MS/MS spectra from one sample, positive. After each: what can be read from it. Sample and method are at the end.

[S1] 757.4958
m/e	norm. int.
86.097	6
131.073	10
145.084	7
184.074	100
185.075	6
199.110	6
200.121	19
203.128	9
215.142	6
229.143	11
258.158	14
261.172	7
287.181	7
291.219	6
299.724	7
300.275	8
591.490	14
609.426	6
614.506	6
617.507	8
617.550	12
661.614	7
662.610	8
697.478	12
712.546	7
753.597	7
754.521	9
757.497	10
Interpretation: Losses from the precursor: C2H4O2 to 697.478. Low-mass fragments fit 86.097 C5H12N+. Eluted at 10.2 min.

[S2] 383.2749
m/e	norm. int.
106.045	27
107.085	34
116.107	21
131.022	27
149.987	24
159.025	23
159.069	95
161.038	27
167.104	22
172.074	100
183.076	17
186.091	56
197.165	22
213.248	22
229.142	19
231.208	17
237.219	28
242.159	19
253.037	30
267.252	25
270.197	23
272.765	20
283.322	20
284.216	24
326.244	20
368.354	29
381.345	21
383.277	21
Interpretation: Low-mass fragments fit 107.085 C8H11+. Eluted at 8.9 min.

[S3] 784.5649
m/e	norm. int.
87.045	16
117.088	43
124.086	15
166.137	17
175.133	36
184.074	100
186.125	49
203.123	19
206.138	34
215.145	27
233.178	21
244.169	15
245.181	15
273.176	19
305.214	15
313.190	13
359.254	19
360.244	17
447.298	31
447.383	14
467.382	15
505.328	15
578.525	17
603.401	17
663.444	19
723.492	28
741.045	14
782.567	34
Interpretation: Likely arachidonoyl monothiophosphatidylcholine, CCCCCC=CCC=CCC=CCC=CCCCC(=O)SC(COCCCCCCCCCCCCCCCC)COP(=O)(O)OCC[N+](C)(C)C or a close isomer (C44H83NO6PS, [M]+). A better scan would help confirm this. Eluted at 10.0 min.
Possible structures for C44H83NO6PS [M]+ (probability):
arachidonoyl monothiophosphatidylcholine, CCCCCC=CCC=CCC=CCC=CCCCC(=O)SC(COCCCCCCCCCCCCCCCC)COP(=O)(O)OCC[N+](C)(C)C (0.75)
none of these (0.25)
Assigned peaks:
m/z 87.045 C4H7O2+
m/z 175.133 C9H19O3+
m/z 184.074 C5H15NO4P+
m/z 215.145 C12H23OS+
m/z 244.169 C16H22NO+
m/z 313.190 C17H30O3P+
m/z 447.383 C29H51O3+

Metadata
Study organism: Homo sapiens
Acquired on: maXis
Preparation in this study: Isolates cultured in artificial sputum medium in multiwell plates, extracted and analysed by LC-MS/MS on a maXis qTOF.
Material: culture
Medium: artificial sputum medium
Project: CF Strains ASM Media
Accession: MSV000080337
